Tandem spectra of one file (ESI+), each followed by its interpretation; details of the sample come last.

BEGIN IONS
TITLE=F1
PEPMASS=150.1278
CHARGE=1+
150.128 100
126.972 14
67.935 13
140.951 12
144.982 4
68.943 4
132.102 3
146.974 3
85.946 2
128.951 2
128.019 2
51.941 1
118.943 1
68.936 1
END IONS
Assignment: No formula scored well. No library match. Eluted at 6.2 min.

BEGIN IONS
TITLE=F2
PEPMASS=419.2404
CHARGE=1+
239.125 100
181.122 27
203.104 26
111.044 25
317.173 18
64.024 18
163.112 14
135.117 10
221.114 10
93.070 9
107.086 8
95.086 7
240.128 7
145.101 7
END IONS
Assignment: Low-mass fragments fit 163.112 C11H15O+, 145.101 C11H13+, 111.044 C6H7O2+, 107.086 C8H11+, 95.086 C7H11+, 93.070 C7H9+. No formula scored well. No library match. Eluted at 6.1 min.

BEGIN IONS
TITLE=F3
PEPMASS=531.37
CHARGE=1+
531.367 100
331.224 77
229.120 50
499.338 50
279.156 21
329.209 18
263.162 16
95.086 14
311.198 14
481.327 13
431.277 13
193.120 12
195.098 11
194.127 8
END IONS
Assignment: Low-mass fragments fit 95.086 C7H11+. No formula scored well. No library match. Eluted at 6.1 min.

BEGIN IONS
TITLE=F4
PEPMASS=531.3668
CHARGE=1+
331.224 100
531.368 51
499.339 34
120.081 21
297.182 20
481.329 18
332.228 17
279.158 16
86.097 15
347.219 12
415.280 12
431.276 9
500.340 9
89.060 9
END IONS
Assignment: Low-mass fragments fit 120.081 C8H10N+, 89.060 C4H9O2+, 86.097 C5H12N+. Often a marker: 120.081 (phenylalanine immonium), 86.097 (leucine or isoleucine immonium); isomers are possible. No formula scored well. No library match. Eluted at 6.1 min.

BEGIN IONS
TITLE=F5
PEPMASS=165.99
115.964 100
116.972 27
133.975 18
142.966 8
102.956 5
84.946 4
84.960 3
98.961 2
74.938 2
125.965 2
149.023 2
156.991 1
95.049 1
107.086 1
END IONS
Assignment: Likely inorganic or metal-containing ion. Eluted at 6.1 min.

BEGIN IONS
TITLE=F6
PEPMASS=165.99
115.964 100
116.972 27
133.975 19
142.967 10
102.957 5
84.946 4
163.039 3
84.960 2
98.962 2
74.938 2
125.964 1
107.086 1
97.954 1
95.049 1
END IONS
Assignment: Likely inorganic or metal-containing ion. Eluted at 6.2 min.

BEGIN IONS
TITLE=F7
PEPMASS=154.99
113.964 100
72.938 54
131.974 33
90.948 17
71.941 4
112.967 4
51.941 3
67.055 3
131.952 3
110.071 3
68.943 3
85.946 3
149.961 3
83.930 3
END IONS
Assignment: Likely inorganic or metal-containing ion. Eluted at 6.2 min.

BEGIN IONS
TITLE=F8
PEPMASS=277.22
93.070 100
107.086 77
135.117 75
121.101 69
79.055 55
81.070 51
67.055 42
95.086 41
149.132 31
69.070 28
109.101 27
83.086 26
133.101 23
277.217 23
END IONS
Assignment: Low-mass fragments fit 69.070 C5H9+, 67.055 C5H7+. No formula scored well. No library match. Eluted at 6.2 min.

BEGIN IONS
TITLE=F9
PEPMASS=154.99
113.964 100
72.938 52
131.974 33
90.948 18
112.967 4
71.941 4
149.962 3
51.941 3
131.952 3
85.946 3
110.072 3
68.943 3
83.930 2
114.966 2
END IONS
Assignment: Likely inorganic or metal-containing ion. Eluted at 6.1 min.

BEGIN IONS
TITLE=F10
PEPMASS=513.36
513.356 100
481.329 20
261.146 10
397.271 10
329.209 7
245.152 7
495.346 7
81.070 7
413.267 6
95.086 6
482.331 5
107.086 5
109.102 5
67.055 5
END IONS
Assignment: Low-mass fragments fit 109.102 C8H13+, 107.086 C8H11+, 95.086 C7H11+, 81.070 C6H9+, 67.055 C5H7+. No formula scored well. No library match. Eluted at 6.1 min.

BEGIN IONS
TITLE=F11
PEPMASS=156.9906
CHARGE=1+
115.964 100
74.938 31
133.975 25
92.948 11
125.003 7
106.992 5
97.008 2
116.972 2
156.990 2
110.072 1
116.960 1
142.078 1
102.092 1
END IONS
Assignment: Likely inorganic or metal-containing ion. Eluted at 6.2 min.

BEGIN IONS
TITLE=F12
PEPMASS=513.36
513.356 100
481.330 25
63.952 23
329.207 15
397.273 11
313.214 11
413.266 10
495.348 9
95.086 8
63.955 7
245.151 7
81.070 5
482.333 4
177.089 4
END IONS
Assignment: Low-mass fragments fit 95.086 C7H11+, 81.070 C6H9+. No formula scored well. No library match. Eluted at 6.2 min.

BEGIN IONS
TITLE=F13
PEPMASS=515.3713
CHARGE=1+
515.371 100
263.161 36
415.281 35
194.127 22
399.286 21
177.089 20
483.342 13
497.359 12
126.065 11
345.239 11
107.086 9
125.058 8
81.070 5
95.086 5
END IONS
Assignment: Low-mass fragments fit 107.086 C8H11+, 95.086 C7H11+, 81.070 C6H9+. No formula scored well. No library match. Eluted at 6.1 min.

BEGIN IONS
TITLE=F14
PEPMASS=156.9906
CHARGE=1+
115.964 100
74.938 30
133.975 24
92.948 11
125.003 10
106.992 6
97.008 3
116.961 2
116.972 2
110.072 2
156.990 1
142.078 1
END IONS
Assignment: Likely inorganic or metal-containing ion. Eluted at 6.1 min.

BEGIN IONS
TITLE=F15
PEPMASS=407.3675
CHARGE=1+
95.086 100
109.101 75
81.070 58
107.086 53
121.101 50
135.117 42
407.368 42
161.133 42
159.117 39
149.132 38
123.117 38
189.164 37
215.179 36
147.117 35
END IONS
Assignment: Low-mass fragments fit 161.133 C12H17+, 159.117 C12H15+, 149.132 C11H17+, 147.117 C11H15+, 123.117 C9H15+, 109.101 C8H13+, 107.086 C8H11+, 95.086 C7H11+, 81.070 C6H9+. No formula scored well. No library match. Eluted at 6.1 min.

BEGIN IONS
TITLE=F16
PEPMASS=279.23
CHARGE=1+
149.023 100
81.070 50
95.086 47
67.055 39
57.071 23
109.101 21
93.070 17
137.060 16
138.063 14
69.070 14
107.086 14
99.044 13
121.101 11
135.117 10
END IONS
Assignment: Low-mass fragments fit 69.070 C5H9+, 67.055 C5H7+, 57.071 C4H9+. No formula scored well. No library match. Eluted at 6.1 min.

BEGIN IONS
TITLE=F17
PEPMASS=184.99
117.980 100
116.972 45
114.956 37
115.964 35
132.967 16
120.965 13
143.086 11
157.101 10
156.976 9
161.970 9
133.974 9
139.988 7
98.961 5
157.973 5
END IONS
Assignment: Likely inorganic or metal-containing ion. Eluted at 6.2 min.

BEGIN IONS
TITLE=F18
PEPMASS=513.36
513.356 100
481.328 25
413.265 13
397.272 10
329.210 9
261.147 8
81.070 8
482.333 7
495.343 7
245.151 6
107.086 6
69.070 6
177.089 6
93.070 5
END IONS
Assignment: Low-mass fragments fit 107.086 C8H11+, 93.070 C7H9+, 81.070 C6H9+, 69.070 C5H9+. No formula scored well. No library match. Eluted at 6.1 min.

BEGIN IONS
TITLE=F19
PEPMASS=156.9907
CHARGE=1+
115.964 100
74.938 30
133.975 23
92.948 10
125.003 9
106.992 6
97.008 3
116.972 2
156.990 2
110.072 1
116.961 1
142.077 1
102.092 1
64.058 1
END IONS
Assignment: Likely inorganic or metal-containing ion. Eluted at 6.2 min.

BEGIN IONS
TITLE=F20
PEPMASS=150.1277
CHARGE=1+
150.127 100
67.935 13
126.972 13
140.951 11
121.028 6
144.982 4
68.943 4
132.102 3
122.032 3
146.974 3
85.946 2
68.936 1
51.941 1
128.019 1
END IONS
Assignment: No formula scored well. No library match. Eluted at 6.1 min.

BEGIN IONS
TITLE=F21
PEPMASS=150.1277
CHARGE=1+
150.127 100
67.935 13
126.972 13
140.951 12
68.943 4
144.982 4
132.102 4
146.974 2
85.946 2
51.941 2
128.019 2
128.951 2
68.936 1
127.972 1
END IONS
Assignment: No formula scored well. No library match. Eluted at 6.2 min.

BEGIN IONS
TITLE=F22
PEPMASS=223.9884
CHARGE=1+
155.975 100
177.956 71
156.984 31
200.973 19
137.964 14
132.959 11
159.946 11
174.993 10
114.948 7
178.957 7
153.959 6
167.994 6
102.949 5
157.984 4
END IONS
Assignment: Likely inorganic or metal-containing ion. Eluted at 6.2 min.

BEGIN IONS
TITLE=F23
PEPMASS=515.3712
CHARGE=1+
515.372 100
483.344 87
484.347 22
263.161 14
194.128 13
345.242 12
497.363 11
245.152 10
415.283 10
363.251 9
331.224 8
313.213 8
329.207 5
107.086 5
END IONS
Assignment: Low-mass fragments fit 107.086 C8H11+. No formula scored well. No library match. Eluted at 6.1 min.

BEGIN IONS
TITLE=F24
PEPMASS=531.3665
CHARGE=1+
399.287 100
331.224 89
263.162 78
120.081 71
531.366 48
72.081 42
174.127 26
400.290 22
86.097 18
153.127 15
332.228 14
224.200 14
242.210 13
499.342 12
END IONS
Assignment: Low-mass fragments fit 174.127 C12H16N+, 153.127 C10H17O+, 120.081 C8H10N+, 86.097 C5H12N+, 72.081 C4H10N+. Often a marker: 120.081 (phenylalanine immonium), 86.097 (leucine or isoleucine immonium); isomers are possible. No formula scored well. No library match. Eluted at 6.2 min.

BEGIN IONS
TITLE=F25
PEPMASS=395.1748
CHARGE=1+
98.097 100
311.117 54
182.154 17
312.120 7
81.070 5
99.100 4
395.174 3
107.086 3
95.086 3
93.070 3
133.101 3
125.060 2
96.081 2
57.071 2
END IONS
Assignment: Low-mass fragments fit 98.097 C6H12N+. No formula scored well. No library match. Eluted at 6.1 min.

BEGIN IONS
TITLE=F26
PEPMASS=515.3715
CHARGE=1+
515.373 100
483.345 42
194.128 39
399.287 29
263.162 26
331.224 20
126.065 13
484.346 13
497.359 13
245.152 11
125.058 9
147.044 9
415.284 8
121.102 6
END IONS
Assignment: No formula scored well. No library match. Eluted at 6.2 min.

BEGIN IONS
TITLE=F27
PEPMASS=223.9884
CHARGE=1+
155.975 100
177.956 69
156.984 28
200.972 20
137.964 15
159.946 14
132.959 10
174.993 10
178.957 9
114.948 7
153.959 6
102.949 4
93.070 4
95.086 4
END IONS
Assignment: Likely inorganic or metal-containing ion. Eluted at 6.1 min.

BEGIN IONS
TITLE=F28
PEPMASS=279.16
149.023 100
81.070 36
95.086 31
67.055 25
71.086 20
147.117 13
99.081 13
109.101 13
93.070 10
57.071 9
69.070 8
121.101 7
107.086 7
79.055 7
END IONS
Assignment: Low-mass fragments fit 147.117 C11H15+, 109.101 C8H13+, 107.086 C8H11+, 99.081 C6H11O+, 95.086 C7H11+, 93.070 C7H9+, 81.070 C6H9+, 79.055 C6H7+, 71.086 C5H11+, 69.070 C5H9+, 67.055 C5H7+, 57.071 C4H9+. No formula scored well. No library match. Eluted at 6.1 min.

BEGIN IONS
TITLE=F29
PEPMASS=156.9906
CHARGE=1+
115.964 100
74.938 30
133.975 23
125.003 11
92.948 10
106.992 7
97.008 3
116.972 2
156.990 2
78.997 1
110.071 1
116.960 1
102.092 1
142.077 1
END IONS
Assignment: Likely inorganic or metal-containing ion. A better scan would help confirm this. Eluted at 6.1 min.

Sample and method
Sample origin: Euphorbiaceae
Acquired on: Q-Exactive Plus
Preparation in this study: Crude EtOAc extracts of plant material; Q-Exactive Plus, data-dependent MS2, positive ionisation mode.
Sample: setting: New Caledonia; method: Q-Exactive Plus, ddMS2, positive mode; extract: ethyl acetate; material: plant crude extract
Data set: New Caledonian Euphorbiaceae part1
MassIVE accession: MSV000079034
